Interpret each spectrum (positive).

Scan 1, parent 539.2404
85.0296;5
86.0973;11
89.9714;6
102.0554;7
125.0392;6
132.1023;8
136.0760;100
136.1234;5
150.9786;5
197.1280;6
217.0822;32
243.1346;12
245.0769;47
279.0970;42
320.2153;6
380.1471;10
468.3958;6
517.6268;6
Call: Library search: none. No confident formula. By mass alone: 102.0554 C4H8NO2+, 86.0973 C5H12N+, 85.0296 C4H5O2+. tR 11.4 min.

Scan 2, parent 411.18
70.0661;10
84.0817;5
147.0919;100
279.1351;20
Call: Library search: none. No confident formula. By mass alone: 84.0817 C5H10N+, 70.0661 C4H8N+. tR 11.5 min.

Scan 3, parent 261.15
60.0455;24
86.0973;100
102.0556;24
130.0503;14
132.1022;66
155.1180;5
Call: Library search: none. No confident formula. By mass alone: 86.0973 C5H12N+, 60.0455 C2H6NO+. tR 11.4 min.

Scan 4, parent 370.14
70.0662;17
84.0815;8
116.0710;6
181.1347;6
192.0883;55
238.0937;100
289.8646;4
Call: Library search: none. No confident formula. By mass alone: 116.0710 C5H10NO2+, 84.0815 C5H10N+, 70.0662 C4H8N+. tR 11.3 min.

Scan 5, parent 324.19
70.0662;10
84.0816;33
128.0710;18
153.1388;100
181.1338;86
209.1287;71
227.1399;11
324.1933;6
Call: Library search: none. No confident formula. By mass alone: 84.0816 C5H10N+, 70.0662 C4H8N+. tR 11.4 min.

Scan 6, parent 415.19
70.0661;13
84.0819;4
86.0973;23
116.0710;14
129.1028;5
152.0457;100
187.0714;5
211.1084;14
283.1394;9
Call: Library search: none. No confident formula. By mass alone: 116.0710 C5H10NO2+, 86.0973 C5H12N+, 70.0661 C4H8N+. tR 11.4 min.

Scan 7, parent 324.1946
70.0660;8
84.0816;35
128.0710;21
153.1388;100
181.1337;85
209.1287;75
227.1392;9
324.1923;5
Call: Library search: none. No confident formula. By mass alone: 84.0816 C5H10N+, 70.0660 C4H8N+. tR 11.4 min.

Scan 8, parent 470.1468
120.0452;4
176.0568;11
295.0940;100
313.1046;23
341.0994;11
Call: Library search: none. No confident formula. tR 11.5 min.

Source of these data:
Sample origin: Streptomyces coelicolor
Acquired on: Diones UltiMate 3000
Preparation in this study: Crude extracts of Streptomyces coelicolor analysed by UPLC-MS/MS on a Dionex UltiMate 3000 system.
Title: Streptomyces data August 2019
Repository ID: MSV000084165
